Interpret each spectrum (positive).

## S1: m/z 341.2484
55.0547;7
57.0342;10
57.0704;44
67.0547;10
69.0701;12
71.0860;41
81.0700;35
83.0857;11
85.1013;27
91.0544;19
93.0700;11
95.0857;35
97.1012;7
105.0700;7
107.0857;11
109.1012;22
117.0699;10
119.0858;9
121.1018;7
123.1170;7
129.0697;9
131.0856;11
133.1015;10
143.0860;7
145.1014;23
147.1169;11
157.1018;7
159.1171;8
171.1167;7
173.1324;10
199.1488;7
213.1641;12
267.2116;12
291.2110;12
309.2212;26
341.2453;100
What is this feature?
Candidate ion formulas, none certain: C23H33O2+, score 0.86. Assuming C23H33O2+: fragment formulas: 309.2212 C22H29O+, 291.2110 C22H27+, 267.2116 C20H27+, 213.1641 C16H21+, 199.1488 C15H19+, 173.1324 C13H17+, 171.1167 C13H15+, 159.1171 C12H15+, 157.1018 C12H13+, 147.1169 C11H15+, 145.1014 C11H13+, 143.0860 C11H11+, 133.1015 C10H13+, 131.0856 C10H11+, 129.0697 C10H9+, 123.1170 C9H15+, 121.1018 C9H13+, 119.0858 C9H11+, 117.0699 C9H9+, 109.1012 C8H13+, 107.0857 C8H11+, 105.0700 C8H9+, 97.1012 C7H13+, 95.0857 C7H11+, 93.0700 C7H9+, 91.0544 C7H7+, 85.1013 C6H13+, 83.0857 C6H11+, 81.0700 C6H9+, 71.0860 C5H11+, 69.0701 C5H9+, 67.0547 C5H7+, 57.0704 C4H9+, 57.0342 C3H5O+, 55.0547 C4H7+. RT 7.2 min.

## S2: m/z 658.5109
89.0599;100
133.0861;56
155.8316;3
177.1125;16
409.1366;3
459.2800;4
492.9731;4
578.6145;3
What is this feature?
Ion C33H72NO11+, likely [M+NH4]+ of C33H68O11; structure open. Confidence 0.78. RT 7.2 min.
Candidates for C33H68O11 [M+NH4]+, with the chance of each: C13-Alcohol-10-ethoxylate, CCCCCCCCCCCCCOCCOCCOCCOCCOCCOCCOCCOCCOCCOCCO: 0.23; CCCCCCCCCCCC(C)OCCOCCOCCOCCOCCOCCOCCOCCOCCOCCO: 0.20; CC(C)CCCCCCCCCCOCCOCCOCCOCCOCCOCCOCCOCCOCCOCCO: 0.05; not listed: 0.52
Peak formulas, by exact mass: 89.0599: C4H9O2+; 133.0861: C6H13O3+; 177.1125: C8H17O4+; 459.2800: C20H43O11+

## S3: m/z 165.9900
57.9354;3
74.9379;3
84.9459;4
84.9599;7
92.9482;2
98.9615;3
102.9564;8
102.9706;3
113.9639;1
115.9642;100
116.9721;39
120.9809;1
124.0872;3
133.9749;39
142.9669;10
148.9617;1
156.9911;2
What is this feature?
Reads as inorganic or metal-containing ion. Confidence 0.80. RT 7.1 min.

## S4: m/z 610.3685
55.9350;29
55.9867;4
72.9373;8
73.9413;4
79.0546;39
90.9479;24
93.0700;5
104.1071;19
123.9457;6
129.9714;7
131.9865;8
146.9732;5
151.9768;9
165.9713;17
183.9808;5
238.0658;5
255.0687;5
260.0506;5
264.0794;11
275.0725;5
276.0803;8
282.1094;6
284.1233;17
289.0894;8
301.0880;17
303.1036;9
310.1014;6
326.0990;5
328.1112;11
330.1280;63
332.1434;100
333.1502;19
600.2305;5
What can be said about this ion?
Fragments with one fitting formula: 104.1071 C5H14NO+, 93.0700 C7H9+, 79.0546 C6H7+. Possible markers: 104.1071 (choline). RT 7.4 min.

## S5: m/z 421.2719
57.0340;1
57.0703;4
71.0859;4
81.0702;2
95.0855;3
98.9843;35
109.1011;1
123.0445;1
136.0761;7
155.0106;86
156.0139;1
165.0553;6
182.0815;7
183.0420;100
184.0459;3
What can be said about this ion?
Ion formula probably C21H42O6P+. Possibly formed in the source. Confidence 0.64. RT 7.2 min.
Peak formulas, by exact mass: 98.9843: H4O4P+; 155.0106: C3H8O5P+; 165.0553: C9H9O3+; 183.0420: C5H12O5P+

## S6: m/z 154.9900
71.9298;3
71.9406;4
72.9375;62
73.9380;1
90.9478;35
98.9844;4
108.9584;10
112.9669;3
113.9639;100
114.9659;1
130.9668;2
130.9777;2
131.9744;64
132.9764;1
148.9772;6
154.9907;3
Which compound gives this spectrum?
Reads as inorganic or metal-containing ion. Confidence 0.80. RT 7.2 min.

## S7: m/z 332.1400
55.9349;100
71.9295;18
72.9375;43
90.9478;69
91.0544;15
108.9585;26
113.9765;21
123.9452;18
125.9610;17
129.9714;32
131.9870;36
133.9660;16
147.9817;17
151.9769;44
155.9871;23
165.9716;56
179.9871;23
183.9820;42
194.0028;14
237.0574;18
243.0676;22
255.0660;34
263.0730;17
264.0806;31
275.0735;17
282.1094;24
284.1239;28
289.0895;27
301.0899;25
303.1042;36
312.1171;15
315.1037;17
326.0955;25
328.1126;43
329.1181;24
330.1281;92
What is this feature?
Probably not a sample metabolite as such: iron adduct ion, FeC14H27N3ONa+. Confidence 0.72. RT 7.4 min.

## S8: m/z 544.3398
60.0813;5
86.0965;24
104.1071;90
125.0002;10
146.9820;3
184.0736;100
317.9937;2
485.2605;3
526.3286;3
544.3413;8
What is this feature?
A weak lead: LPC 20:4, C28H50NO7P, [M+H]+. Confidence 0.62. RT 7.3 min.
Peak formulas, by exact mass: 60.0813: C3H10N+; 86.0965: C5H12N+; 104.1071: C5H14NO+; 125.0002: C2H6O4P+; 184.0736: C5H15NO4P+; 544.3413: precursor

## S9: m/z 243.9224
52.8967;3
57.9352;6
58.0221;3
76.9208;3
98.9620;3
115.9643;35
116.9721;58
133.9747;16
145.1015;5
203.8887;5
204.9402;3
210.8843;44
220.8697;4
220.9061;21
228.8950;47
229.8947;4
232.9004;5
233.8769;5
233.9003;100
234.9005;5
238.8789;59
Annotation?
Reads as inorganic or metal-containing ion. Confidence 0.80. RT 7.1 min.

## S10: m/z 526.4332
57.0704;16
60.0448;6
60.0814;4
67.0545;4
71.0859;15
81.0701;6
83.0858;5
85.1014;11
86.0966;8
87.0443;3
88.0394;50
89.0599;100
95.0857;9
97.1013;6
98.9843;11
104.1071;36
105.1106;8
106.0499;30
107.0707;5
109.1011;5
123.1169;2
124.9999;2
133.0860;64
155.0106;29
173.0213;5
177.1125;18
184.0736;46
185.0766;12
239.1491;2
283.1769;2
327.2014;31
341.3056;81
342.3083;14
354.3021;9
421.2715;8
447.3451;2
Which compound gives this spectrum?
Fragments with one fitting formula: 133.0860 C6H13O3+, 106.0499 C3H8NO3+, 104.1071 C5H14NO+, 97.1013 C7H13+, 95.0857 C7H11+, 89.0599 C4H9O2+, 88.0394 C3H6NO2+, 86.0966 C5H12N+, 85.1014 C6H13+, 81.0701 C6H9+, 71.0859 C5H11+, 60.0448 C2H6NO+, 57.0704 C4H9+. Possible markers: 133.0860 (polyethylene glycol unit), 104.1071 (choline), 89.0599 (polyethylene glycol unit). RT 7.3 min.

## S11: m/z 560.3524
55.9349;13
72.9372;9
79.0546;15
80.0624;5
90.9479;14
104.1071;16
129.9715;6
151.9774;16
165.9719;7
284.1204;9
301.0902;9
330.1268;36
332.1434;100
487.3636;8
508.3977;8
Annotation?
Fragments with one fitting formula: 104.1071 C5H14NO+, 79.0546 C6H7+. Possible markers: 104.1071 (choline). RT 7.4 min.

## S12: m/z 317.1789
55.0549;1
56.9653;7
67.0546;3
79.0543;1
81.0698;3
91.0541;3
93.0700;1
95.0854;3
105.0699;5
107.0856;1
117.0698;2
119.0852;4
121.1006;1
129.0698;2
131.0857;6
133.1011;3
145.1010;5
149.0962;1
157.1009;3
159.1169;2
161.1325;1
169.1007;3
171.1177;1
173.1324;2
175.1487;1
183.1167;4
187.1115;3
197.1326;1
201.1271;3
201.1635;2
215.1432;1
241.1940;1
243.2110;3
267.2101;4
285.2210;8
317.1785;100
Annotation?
Fragments with one fitting formula: 173.1324 C13H17+, 171.1177 C13H15+, 169.1007 C13H13+, 161.1325 C12H17+, 159.1169 C12H15+, 157.1009 C12H13+, 145.1010 C11H13+, 133.1011 C10H13+, 131.0857 C10H11+, 129.0698 C10H9+, 121.1006 C9H13+, 119.0852 C9H11+, 117.0698 C9H9+, 107.0856 C8H11+, 105.0699 C8H9+, 95.0854 C7H11+, 93.0700 C7H9+, 91.0541 C7H7+, 81.0698 C6H9+, 79.0543 C6H7+, 67.0546 C5H7+, 55.0549 C4H7+. Possible markers: 91.0541 (benzyl or tropylium). RT 7.4 min.

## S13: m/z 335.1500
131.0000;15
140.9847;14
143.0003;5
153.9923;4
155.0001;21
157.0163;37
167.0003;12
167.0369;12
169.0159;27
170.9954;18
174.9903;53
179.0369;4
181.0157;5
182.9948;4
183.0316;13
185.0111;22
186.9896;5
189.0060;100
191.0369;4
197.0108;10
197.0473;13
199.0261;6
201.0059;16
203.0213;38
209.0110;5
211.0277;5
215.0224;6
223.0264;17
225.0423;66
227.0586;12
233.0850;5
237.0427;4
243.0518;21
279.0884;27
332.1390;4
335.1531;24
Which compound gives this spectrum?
Probably not a sample metabolite as such: nickel adduct ion, NiC16H27N3O+. Confidence 0.84. RT 7.3 min.

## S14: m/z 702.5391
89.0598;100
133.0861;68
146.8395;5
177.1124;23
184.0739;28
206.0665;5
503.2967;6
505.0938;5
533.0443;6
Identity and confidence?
Ion C35H76NO12+, likely [M+NH4]+ of C35H72O12; structure open. Class: Organooxygen compounds. Confidence 0.84. RT 7.2 min.
Candidates for C35H72O12 [M+NH4]+, with the chance of each: CCCCCCCCCCCCCOCCOCCOCCOCCOCCOCCOCCOCCOCCOCCOCCO: 0.46; CC(C)CCCCCCCCCCOCCOCCOCCOCCOCCOCCOCCOCCOCCOCCOCCO: 0.04; not listed: 0.50
Peak formulas, by exact mass: 89.0598: C4H9O2+; 133.0861: C6H13O3+; 177.1124: C8H17O4+; 184.0739: C9H12O4+•; 206.0665: C7H12NO6+

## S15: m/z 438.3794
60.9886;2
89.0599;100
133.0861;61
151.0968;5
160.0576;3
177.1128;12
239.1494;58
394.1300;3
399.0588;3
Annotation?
Ion C23H52NO6+, likely [M+NH4]+ of C23H48O6; structure open. Confidence 0.89. RT 7.3 min.
Candidates for C23H48O6 [M+NH4]+, with the chance of each: 2-[2-[2-[2-(2-tridecoxyethoxy)ethoxy]ethoxy]ethoxy]ethanol, CCCCCCCCCCCCCOCCOCCOCCOCCOCCO: 0.13; CCCCCCCCCCCC(C)OCCOCCOCCOCCOCCO (in silico): 0.08; CCCCCCCC(CCCCC)OCCOCCOCCOCCOCCO: 0.03; not listed: 0.76
Peak formulas, by exact mass: 151.0968: C6H15O4+; 239.1494: C10H23O6+

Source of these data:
Species: Mus musculus
Mass spectrometer: Q Exactive
Study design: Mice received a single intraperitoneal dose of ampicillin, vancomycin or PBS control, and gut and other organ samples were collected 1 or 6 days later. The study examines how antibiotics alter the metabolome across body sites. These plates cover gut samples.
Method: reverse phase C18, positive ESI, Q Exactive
Extract: methanol-water (1:1)
Study: ABX 3D Mouse Plates 1-16
Tags: 3DMouse
